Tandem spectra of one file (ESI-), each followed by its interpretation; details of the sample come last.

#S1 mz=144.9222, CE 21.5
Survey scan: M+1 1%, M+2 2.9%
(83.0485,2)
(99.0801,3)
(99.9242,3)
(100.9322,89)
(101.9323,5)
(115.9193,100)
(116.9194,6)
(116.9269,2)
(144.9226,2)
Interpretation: Reads as inorganic or metal-containing ion. Observed at 3.3 min.

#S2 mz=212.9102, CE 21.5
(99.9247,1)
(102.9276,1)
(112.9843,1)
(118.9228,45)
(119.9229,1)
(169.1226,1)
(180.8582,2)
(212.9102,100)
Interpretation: Reads as inorganic or metal-containing ion. Observed at 3.3 min.

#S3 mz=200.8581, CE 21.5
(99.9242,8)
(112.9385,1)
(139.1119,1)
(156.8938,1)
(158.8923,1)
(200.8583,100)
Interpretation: Reads as inorganic or metal-containing ion. Observed at 3.3 min.

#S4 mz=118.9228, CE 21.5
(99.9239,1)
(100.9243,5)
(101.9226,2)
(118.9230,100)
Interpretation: Reads as inorganic or metal-containing ion. Observed at 3.3 min.

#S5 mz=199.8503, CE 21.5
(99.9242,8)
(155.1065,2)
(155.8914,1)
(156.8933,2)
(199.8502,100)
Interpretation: Reads as inorganic or metal-containing ion. Observed at 3.3 min.

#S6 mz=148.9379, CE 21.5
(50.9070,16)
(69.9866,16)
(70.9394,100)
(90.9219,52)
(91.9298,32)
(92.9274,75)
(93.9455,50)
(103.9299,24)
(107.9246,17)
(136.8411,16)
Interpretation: Reads as inorganic or metal-containing ion. The spectrum may be mixed. Observed at 3.3 min.

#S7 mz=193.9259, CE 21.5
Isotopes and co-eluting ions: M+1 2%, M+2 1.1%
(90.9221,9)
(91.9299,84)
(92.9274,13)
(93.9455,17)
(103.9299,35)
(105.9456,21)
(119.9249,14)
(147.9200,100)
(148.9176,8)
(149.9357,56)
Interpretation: Reads as inorganic or metal-containing ion. Observed at 3.3 min.

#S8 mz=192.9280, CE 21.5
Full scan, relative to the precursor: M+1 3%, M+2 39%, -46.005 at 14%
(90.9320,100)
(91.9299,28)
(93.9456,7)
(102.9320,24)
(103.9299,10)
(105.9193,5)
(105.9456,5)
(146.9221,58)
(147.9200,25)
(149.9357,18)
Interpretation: Reads as inorganic or metal-containing ion. Observed at 3.4 min.

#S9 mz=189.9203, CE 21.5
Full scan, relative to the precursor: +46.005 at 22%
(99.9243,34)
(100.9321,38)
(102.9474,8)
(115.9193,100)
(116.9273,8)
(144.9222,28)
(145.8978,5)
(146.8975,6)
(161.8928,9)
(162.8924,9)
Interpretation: Reads as inorganic or metal-containing ion. Observed at 3.4 min.

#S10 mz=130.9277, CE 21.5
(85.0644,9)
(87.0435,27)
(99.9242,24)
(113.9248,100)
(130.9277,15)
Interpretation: Reads as inorganic or metal-containing ion. Observed at 3.4 min.

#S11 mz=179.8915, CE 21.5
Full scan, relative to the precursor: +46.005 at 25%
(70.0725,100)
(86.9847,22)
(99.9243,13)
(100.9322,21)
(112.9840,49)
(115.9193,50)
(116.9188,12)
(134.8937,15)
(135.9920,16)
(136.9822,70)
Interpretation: Reads as inorganic or metal-containing ion. Observed at 3.4 min.

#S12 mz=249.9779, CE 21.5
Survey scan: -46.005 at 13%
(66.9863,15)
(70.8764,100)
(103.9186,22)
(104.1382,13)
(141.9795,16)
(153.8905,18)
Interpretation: Reads as inorganic or metal-containing ion. Observed at 3.4 min.

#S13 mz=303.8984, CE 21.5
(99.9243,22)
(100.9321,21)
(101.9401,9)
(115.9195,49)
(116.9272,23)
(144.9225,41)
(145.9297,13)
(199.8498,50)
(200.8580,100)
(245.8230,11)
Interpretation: Reads as inorganic or metal-containing ion. Observed at 3.4 min.

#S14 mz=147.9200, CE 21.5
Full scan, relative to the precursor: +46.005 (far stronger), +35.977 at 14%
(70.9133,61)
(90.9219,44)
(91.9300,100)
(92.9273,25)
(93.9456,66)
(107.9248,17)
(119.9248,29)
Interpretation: Reads as inorganic or metal-containing ion. Observed at 3.4 min.

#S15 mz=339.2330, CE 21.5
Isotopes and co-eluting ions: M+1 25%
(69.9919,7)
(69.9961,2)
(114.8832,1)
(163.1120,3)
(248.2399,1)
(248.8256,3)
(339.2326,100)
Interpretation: Ion formula C23H31O2-; adduct and structure open. Observed at 3.4 min.

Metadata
Source: Solanum lycopersicum
MS platform: Thermo Q Exactive Plus Orbitrap
Treatment: hypoxia (48 h waterlogging)
Material: roots
Method: C30 reversed phase, negative mode
Strain: Moneymaker
Extract: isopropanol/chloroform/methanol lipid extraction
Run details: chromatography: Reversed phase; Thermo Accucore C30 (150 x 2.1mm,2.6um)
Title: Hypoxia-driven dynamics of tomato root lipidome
